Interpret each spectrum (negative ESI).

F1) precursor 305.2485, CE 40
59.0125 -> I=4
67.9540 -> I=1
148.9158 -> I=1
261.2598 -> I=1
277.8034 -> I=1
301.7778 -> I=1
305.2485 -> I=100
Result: The ion is C20H33O2-. This scan alone may not settle the call. Eluted at 2.7 min.

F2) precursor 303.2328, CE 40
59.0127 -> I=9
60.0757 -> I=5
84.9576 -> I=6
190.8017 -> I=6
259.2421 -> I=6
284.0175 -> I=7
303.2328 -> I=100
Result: Best ion formula, uncertain: C20H31O2-. This scan alone may not settle the call. Eluted at 2.7 min.

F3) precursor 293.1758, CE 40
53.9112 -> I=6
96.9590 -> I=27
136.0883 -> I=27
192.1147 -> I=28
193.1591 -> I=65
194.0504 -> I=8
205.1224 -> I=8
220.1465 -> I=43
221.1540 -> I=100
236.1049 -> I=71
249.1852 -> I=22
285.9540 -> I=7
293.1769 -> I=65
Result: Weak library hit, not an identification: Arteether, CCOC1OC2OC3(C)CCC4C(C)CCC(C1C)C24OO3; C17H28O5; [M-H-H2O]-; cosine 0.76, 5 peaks. Ranked ion formulas (unconfirmed): C17H25O4- (score 0.76, explains 59%). If C17H25O4-: assigned ions: 249.1852 C16H25O2-, 221.1540 C14H21O2-, 205.1224 C13H17O2-, 193.1591 C13H21O-. Losses from the precursor: CO2 to 249.1852. Eluted at 2.7 min.

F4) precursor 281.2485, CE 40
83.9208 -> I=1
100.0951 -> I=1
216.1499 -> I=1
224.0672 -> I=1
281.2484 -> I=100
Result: Best ion formula, uncertain: C18H33O2-. This scan alone may not settle the call. Eluted at 2.7 min.

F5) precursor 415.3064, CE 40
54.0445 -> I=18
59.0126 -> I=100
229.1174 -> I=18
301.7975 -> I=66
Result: Best ion formula, uncertain: C23H43O6-. This scan alone may not settle the call. Much of the strong signal is not assigned to this ion. Eluted at 2.7 min.

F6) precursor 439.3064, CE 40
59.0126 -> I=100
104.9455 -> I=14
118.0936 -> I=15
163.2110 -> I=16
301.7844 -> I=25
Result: Best ion formula, uncertain: C23H44NaO6-. This ion alone may not settle the call. Eluted at 2.7 min.

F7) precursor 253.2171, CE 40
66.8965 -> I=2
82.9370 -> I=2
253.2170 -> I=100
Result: Best ion formula, uncertain: C16H29O2-. This scan alone may not settle the call. Eluted at 2.7 min.

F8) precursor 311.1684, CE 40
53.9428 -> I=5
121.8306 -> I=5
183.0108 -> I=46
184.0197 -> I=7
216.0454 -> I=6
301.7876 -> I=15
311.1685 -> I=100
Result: Best ion formula, uncertain: C17H27O3S-. This scan alone may not settle the call. Eluted at 2.7 min.

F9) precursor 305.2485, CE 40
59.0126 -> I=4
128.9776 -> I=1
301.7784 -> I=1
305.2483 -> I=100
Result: Best ion formula, uncertain: C20H33O2-. This scan alone may not settle the call. Eluted at 2.7 min.

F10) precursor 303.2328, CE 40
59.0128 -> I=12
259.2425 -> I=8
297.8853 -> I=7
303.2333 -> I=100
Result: The ion is C20H31O2-. This scan alone may not settle the call. Estimated probability 0.93. Eluted at 2.7 min.
Peaks: m/z 303.2333 precursor | m/z 259.2425 C19H31- (loss of CO2) | m/z 59.0128 C2H3O2-

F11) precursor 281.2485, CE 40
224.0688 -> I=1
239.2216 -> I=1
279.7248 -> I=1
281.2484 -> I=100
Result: Best ion formula, uncertain: C18H33O2-. This scan alone may not settle the call. Eluted at 2.8 min.

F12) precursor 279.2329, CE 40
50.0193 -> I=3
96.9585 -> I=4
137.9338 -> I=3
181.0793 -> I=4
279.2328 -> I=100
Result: Best ion formula, uncertain: C18H31O2-. This scan alone may not settle the call. Eluted at 2.8 min.

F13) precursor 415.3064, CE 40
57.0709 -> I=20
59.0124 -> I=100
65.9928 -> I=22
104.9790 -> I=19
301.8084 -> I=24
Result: Best ion formula, uncertain: C23H43O6-. This scan alone may not settle the call. Eluted at 2.8 min.

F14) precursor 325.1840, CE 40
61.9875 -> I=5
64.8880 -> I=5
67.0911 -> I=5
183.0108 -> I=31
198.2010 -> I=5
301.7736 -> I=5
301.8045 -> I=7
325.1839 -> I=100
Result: The ion is C18H29O3S-. This scan alone may not settle the call. Eluted at 2.8 min.

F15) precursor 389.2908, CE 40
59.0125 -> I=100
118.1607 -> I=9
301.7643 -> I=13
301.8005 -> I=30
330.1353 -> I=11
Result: Best ion formula, uncertain: C21H41O6-. This scan alone may not settle the call. Eluted at 2.8 min.

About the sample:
Organism or sample type: Homo sapiens; Rickettsia parkeri
Instrument: Thermo Q Exactive HF hybrid Orbitrap
Strain: A549
Time: 4 days
Material: A549 cells
Treatment: Rickettsia parkeri infection
Title: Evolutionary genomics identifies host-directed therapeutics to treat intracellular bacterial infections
